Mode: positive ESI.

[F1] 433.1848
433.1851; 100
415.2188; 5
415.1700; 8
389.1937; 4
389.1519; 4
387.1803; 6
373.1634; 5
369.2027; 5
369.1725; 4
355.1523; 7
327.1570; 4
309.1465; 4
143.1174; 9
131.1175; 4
Ion formula C23H29O8+; adduct and structure open. RT 6.2 min.

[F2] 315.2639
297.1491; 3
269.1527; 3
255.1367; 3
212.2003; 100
[M+H]+ of C17H34N2O3, probably 2-[3-(decanoylamino)propyl-dimethylazaniumyl]acetate, CCCCCCCCCC(=O)NCCC[N+](C)(C)CC(=O)[O-]. RT 6.2 min.
Fragment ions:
m/z 212.2003 C13H26NO+ (*CCCNC(=O)CCCCCCCCC)
Structure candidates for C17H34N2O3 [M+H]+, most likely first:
2-[3-(decanoylamino)propyl-dimethylazaniumyl]acetate, CCCCCCCCCC(=O)NCCC[N+](C)(C)CC(=O)[O-] (72%)
none of these (28%)

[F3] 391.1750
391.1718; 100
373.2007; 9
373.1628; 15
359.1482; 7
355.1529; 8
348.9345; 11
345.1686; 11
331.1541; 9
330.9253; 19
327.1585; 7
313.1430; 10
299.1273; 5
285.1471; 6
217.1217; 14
Ion C21H27O7+, likely [M+H]+ of C21H26O7; structure open. RT 6.2 min.
Fragment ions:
m/z 217.1217 C14H17O2+
m/z 285.1471 C18H21O3+
m/z 299.1273 C18H19O4+ (C3H8O3 lost)
m/z 313.1430 C19H21O4+ (C2H6O3 lost)
m/z 327.1585 C20H23O4+ (CH2O2 + H2O lost)
m/z 345.1686 C20H25O5+ (CH2O2 lost)
m/z 355.1529 C21H23O5+ (2 H2O lost)
m/z 359.1482 C20H23O6+ (CH4O lost)
m/z 373.1628 C21H25O6+ (H2O lost)
m/z 391.1718 precursor
Structure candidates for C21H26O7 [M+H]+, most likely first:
Salvinorin B, COC(=O)C1CC(O)C(=O)C2C1(C)CCC1C(=O)OC(c3ccoc3)CC12C (24%)
none of these (76%)

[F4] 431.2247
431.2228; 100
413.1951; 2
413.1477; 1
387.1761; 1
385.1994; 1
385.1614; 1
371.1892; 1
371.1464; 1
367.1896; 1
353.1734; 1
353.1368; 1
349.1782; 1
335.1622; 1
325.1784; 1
Best ion formula, uncertain: C19H36NaO9+. This ion alone may not settle the call. RT 6.3 min.

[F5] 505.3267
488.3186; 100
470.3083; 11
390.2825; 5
Ion formula C28H45N2O6+; adduct and structure open. This scan alone may not settle the call. Some main peaks are unassigned, so the spectrum may be mixed. RT 6.3 min.

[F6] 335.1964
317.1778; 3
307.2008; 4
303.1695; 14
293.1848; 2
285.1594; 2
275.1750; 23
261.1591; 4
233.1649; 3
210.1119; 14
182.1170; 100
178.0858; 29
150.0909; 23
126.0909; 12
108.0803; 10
Ion C18H27N2O4+, likely [M+H]+ of C18H26N2O4; structure open. RT 6.3 min.
Fragment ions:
m/z 108.0803 C7H10N+
m/z 126.0909 C7H12NO+
m/z 150.0909 C9H12NO+
m/z 178.0858 C10H12NO2+
m/z 182.1170 C10H16NO2+
m/z 210.1119 C11H16NO3+
m/z 261.1591 C15H21N2O2+ (C3H6O2 lost)
m/z 275.1750 C16H23N2O2+ (C2H4O2 lost)
m/z 303.1695 C17H23N2O3+ (CH4O lost)
m/z 307.2008 C17H27N2O3+ (CO lost)

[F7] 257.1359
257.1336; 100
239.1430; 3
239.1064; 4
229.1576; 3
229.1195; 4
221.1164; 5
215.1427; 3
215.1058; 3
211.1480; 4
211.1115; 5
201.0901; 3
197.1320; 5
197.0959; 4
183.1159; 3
Ion formula C11H22NaO5+; adduct and structure open. This ion alone may not settle the call. RT 6.3 min.

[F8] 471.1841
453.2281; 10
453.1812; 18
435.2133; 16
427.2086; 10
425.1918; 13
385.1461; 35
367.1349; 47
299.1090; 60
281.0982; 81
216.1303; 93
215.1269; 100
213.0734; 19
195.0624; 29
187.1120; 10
[M+Na]+ of C20H32O11; best candidate, uncertain: CC(O)CC(=O)OC(C)CC(=O)OC(C)CC(=O)OC(C)CC(=O)OC(C)CC(=O)O. Likely class: Carboxylic acids and derivatives. This scan alone may not settle the call. RT 6.3 min.
Fragment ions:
m/z 195.0624 C8H12NaO4+
m/z 213.0734 C8H14NaO5+
m/z 215.1269 C11H19O4+
m/z 281.0982 C12H18NaO6+
m/z 299.1090 C12H20NaO7+
m/z 367.1349 C16H24NaO8+
m/z 385.1461 C16H26NaO9+ (C4H6O2 lost)
Structure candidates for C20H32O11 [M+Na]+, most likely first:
CC(O)CC(=O)OC(C)CC(=O)OC(C)CC(=O)OC(C)CC(=O)OC(C)CC(=O)O (69%)
none of these (31%)

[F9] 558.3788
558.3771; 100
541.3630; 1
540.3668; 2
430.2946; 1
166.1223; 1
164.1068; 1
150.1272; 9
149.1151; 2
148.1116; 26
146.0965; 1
Best ion formula, uncertain: C33H52NO6+. This ion alone may not settle the call. RT 6.4 min.
Fragment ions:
m/z 148.1116 C10H14N+
m/z 150.1272 C10H16N+
m/z 540.3668 C33H50NO5+ (H2O lost)
m/z 558.3771 precursor

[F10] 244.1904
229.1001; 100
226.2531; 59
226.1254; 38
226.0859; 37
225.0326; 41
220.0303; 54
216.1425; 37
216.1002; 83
Ion formula C13H26NO3+; adduct and structure open. This scan alone may not settle the call. RT 6.4 min.

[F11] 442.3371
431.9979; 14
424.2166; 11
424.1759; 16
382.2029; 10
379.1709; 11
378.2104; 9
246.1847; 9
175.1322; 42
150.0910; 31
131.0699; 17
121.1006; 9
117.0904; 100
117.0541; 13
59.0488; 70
Best ion formula, uncertain: C21H48NO8+. Likely class: Organooxygen compounds. RT 6.5 min.
Fragment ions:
m/z 59.0488 C3H7O+
m/z 117.0541 C5H9O3+
m/z 117.0904 C6H13O2+
m/z 121.1006 C9H13+
m/z 131.0699 C6H11O3+
m/z 150.0910 C9H12NO+
m/z 175.1322 C9H19O3+

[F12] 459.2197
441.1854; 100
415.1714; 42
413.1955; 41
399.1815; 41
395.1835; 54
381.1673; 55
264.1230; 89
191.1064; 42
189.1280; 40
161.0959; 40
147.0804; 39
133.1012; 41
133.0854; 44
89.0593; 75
Best ion formula, uncertain: C20H36NaO10+. This ion alone may not settle the call. RT 6.5 min.
Fragment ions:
m/z 89.0593 C4H9O2+
m/z 133.0854 C6H13O3+
m/z 133.1012 C10H13+
m/z 147.0804 C10H11O+
m/z 161.0959 C11H13O+
m/z 191.1064 C12H15O2+

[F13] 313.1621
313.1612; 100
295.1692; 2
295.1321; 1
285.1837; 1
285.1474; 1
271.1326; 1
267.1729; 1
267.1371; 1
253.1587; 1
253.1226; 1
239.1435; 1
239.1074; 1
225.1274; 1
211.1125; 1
Best ion formula, uncertain: C14H26NaO6+. This ion alone may not settle the call. RT 6.5 min.

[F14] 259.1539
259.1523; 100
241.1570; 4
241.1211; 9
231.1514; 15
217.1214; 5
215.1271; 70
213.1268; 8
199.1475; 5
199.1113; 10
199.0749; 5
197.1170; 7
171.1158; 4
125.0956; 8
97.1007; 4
Ion C13H23O5+, likely [M+H]+ of C13H22O5; structure open. This scan alone may not settle the call. RT 6.5 min.
Fragment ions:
m/z 97.1007 C7H13+
m/z 125.0956 C8H13O+
m/z 197.1170 C11H17O3+ (C2H6O2 lost)
m/z 215.1271 C11H19O4+ (C2H4O lost)
m/z 259.1523 precursor
Structure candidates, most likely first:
1,4,7-trioxacyclohexadecane-8,16-dione, O=C1CCCCCCCC(=O)OCCOCCO1 as [M+H]+ (44%)
9-[2-(2-hydroxyethoxy)ethoxy]-9-oxononanoic acid, O=C(O)CCCCCCCC(=O)OCCOCCO as [M+H-H2O]+ (4%)
bis(2-hydroxyethyl) nonanedioate, O=C(CCCCCCCC(=O)OCCO)OCCO as [M+H-H2O]+ (3%)
none of these (49%)

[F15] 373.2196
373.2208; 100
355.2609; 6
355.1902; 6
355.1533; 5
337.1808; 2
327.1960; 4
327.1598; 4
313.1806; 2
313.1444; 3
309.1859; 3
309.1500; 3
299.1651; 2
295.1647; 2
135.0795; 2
Reads as calcium adduct ion (CaC17H37N2O2S+). RT 6.6 min.

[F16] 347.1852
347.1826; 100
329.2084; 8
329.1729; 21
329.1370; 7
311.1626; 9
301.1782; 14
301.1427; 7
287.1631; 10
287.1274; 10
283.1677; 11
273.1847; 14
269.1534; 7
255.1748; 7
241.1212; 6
Ion C20H27O5+, likely [M+H]+ of C20H26O5; structure open. RT 6.6 min.
Fragment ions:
m/z 241.1212 C16H17O2+
m/z 269.1534 C18H21O2+ (C2H6O3 lost)
m/z 273.1847 C18H25O2+ (C2H2O3 lost)
m/z 283.1677 C19H23O2+ (CH2O2 + H2O lost)
m/z 287.1274 C17H19O4+ (C3H8O lost)
m/z 287.1631 C18H23O3+ (C2H4O2 lost)
m/z 301.1427 C18H21O4+ (C2H6O lost)
m/z 301.1782 C19H25O3+ (CH2O2 lost)
m/z 311.1626 C20H23O3+ (2 H2O lost)
m/z 329.1729 C20H25O4+ (H2O lost)
m/z 347.1826 precursor

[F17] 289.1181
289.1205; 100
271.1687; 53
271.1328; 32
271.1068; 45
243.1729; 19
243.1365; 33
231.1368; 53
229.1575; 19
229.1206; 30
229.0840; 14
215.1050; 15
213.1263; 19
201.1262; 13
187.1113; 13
Ion formula C15H17N2O4+; adduct and structure open. This scan alone may not settle the call. RT 6.6 min.

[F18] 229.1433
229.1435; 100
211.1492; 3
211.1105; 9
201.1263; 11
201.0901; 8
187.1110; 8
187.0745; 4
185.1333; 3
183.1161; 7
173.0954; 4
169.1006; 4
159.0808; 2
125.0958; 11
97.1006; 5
Ion formula C12H21O4+; adduct and structure open. This scan alone may not settle the call. RT 6.7 min.

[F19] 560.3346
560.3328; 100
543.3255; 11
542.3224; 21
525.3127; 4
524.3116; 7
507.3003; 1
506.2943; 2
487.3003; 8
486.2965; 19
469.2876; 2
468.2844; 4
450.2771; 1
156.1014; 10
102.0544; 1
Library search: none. No formula scored well. Neutral losses: H2O to 542.3224, 2 H2O to 524.3116. Small ions: 156.1014 C8H14NO2+. RT 6.7 min.

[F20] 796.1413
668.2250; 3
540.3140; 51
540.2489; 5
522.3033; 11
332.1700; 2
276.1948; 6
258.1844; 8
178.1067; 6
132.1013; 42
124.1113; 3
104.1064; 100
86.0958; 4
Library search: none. No formula scored well. Small ions: 132.1013 C6H14NO2+, 104.1064 C5H14NO+. Commonly read as 104.1064 (choline), though other structures fit. RT 6.7 min.

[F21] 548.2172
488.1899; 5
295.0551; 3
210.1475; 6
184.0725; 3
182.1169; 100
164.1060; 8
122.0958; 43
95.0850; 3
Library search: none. No formula scored well. Small ions: 164.1060 C10H14NO+, 122.0958 C8H12N+. RT 6.7 min.

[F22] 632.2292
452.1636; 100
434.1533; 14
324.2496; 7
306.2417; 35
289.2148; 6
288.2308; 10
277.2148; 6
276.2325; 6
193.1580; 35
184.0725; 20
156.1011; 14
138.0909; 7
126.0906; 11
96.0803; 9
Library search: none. No formula scored well. Neutral losses: C6H12O6 to 452.1636. Small ions: 156.1011 C8H14NO2+, 138.0909 C8H12NO+, 126.0906 C7H12NO+, 96.0803 C6H10N+. RT 6.7 min.

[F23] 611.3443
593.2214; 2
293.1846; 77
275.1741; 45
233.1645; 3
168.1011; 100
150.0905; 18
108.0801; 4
Ion formula C33H47N4O7+; adduct and structure open. Likely class: Tetrapyrroles and derivatives. This scan alone may not settle the call. RT 6.8 min.
Fragment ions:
m/z 150.0905 C9H12NO+
m/z 168.1011 C9H14NO2+
m/z 275.1741 C16H23N2O2+
m/z 293.1846 C16H25N2O3+

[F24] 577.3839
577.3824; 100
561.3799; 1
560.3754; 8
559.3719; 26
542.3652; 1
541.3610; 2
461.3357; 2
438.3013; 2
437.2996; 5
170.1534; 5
Best ion formula, uncertain: C32H53N2O7+. RT 6.8 min.
Fragment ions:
m/z 170.1534 C10H20NO+
m/z 437.2996 C24H41N2O5+
m/z 461.3357 C27H45N2O4+
m/z 541.3610 C32H49N2O5+ (2 H2O lost)
m/z 559.3719 C32H51N2O6+ (H2O lost)
m/z 577.3824 precursor

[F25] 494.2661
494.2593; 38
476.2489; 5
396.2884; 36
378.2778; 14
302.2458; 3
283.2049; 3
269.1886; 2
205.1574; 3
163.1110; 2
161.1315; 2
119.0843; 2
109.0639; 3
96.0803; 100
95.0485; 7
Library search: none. Ranked ion formulas (unconfirmed): C26H41NO6P+ 0.44. Neutral losses: H3PO4 to 396.2884. Small ions: 96.0803 C6H10N+, 95.0485 C6H7O+. RT 6.8 min.

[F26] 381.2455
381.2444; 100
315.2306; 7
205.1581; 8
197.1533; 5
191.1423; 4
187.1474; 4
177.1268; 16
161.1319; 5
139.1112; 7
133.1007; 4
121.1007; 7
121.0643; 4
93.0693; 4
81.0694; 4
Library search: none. Ranked ion formulas (unconfirmed): C22H37O3S+ 0.75. If C22H37O3S+: peaks explained: 315.2306 C21H31O2+, 205.1581 C14H21O+, 197.1533 C12H21O2+, 191.1423 C13H19O+, 187.1474 C14H19+, 177.1268 C12H17O+, 161.1319 C12H17+, 139.1112 C9H15O+, 133.1007 C10H13+, 121.1007 C9H13+, 121.0643 C8H9O+, 93.0693 C7H9+, 81.0694 C6H9+. RT 6.9 min.

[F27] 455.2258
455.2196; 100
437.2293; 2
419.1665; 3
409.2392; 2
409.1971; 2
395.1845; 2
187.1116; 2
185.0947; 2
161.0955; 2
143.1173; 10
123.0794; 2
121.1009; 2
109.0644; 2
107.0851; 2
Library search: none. No formula scored well. Small ions: 143.1173 C7H15N2O+, 123.0794 C8H11O+, 121.1009 C9H13+, 109.0644 C7H9O+, 107.0851 C8H11+. RT 7.0 min.

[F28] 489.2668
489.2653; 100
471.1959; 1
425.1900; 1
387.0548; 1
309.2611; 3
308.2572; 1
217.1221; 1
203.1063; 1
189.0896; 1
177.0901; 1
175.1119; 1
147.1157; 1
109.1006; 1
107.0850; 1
Ion C22H42NaO10+, likely [M+Na]+ of C22H42O10; structure open. This ion alone may not settle the call. RT 7.0 min.
Fragment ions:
m/z 107.0850 C8H11+
m/z 109.1006 C8H13+
m/z 147.1157 C11H15+
m/z 175.1119 C12H15O+
m/z 177.0901 C11H13O2+
m/z 189.0896 C12H13O2+
m/z 203.1063 C13H15O2+
m/z 217.1221 C14H17O2+
m/z 489.2653 precursor

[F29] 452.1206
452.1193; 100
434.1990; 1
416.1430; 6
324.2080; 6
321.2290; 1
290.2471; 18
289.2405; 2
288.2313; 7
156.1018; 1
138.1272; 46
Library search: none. No formula scored well. Neutral losses: HCl to 416.1430. Small ions: 138.1272 C9H16N+. RT 7.1 min.

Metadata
Source given for the study: environmental samples
MS platform: LTQ Orbitrap Elite
Study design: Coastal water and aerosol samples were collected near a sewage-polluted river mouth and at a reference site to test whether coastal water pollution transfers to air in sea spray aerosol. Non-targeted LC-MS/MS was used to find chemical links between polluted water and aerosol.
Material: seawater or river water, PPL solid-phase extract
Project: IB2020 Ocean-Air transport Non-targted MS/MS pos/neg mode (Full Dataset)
